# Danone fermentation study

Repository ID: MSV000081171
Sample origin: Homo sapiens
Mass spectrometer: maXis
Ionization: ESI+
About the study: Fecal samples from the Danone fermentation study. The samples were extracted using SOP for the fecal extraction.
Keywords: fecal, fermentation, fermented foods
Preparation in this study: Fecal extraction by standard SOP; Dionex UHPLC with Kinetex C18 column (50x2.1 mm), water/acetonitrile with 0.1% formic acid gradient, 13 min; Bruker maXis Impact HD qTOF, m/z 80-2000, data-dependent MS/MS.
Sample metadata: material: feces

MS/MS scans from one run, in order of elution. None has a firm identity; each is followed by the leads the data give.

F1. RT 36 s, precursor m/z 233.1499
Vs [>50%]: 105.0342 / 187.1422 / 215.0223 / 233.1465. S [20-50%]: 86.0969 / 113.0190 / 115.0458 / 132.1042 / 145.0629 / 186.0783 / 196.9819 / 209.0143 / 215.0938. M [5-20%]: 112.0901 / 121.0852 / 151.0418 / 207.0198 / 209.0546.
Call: Ion formula C10H21N2O4+; adduct and structure open. A better scan would help confirm this.

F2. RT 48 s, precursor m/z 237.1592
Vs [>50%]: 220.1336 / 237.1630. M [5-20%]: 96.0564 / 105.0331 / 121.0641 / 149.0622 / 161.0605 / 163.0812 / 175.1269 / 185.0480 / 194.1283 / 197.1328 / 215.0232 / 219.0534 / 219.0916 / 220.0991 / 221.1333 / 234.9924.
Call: Mass differences fit NH3 to 220.1336. By mass alone: 105.0331 C7H5O+.

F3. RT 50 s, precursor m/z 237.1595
Vs [>50%]: 220.1332 [C13H18NO2+ (NH3 lost)] / 237.1598 [C13H21N2O2+ precursor]. S [20-50%]: 149.0598 [C9H9O2+ (C4H12N2 lost)]. M [5-20%]: 121.0651 [C8H9O+ (C5H12N2O lost)] / 148.0764 [C9H10NO+ (C4H11NO lost)] / 163.0754 [C10H11O2+ (C3H10N2 lost)] / 192.0650 / 197.0061 / 221.1303. W [<5%]: 74.9774 / 112.8530 / 166.0698 / 185.0617 / 189.1281 / 190.9781 / 192.1017 [C11H14NO2+ (C2H7N lost)] / 215.0638 / 235.0059.
Call: Ion C13H21N2O2+, likely [M+H]+ of C13H20N2O2; structure open.

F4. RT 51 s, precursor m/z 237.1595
Vs [>50%]: 237.1593 [C13H21N2O2+ precursor]. S [20-50%]: 149.0603 [C9H9O2+ (C4H12N2 lost)] / 220.1324 [C13H18NO2+ (NH3 lost)]. M [5-20%]: 164.0449 / 192.0699 / 221.1362. W [<5%]: 89.1041 / 121.0657 / 151.0188 / 163.0754 [C10H11O2+ (C3H10N2 lost)] / 167.0232 / 173.0582 / 211.0146 / 212.9977 / 213.0772 / 213.9110 / 214.0420 / 231.9364.
Call: Ion formula C13H21N2O2+; adduct and structure open. A better scan would help confirm this.

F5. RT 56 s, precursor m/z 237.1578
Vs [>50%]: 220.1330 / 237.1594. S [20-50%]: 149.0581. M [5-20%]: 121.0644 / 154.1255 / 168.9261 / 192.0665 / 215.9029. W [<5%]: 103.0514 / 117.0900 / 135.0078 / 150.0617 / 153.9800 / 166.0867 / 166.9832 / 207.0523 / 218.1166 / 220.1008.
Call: By mass alone: 121.0644 C8H9O+.

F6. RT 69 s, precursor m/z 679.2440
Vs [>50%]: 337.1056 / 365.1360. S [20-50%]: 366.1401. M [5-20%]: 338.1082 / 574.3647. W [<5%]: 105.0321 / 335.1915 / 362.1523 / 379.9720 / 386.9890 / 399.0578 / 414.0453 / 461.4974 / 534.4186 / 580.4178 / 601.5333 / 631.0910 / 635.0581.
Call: Ion formula probably C35H35N8O5S+. A better scan would help confirm this.
Chance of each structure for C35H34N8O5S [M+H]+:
  10% [C-]#[N+]C(=Cc1cc2c(s1)-c1ccc(N(C)CCOC(=O)NCc3ccc(COc4nc(N)nc5nc[nH]c45)cc3)cc1C2(C)C)C(=O)OC
  4% COC(=O)C(C#N)=Cc1cc2c(s1)-c1ccc(N(C)CCOC(=O)NCc3ccc(COc4nc(N)nc5nc[nH]c45)cc3)cc1C2(C)C
  86% not listed

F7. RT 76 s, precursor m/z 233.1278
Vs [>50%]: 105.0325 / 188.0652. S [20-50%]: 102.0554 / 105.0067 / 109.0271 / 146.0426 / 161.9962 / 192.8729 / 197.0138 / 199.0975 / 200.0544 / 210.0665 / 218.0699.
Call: Ion formula probably C13H17N2O2+. A better scan would help confirm this.

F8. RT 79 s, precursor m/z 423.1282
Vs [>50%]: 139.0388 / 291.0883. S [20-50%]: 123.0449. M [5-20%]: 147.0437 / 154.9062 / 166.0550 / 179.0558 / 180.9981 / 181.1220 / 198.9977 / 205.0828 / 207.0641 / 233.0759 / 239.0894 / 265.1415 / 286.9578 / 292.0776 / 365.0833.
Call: Ion formula C20H23O10+; adduct and structure open.
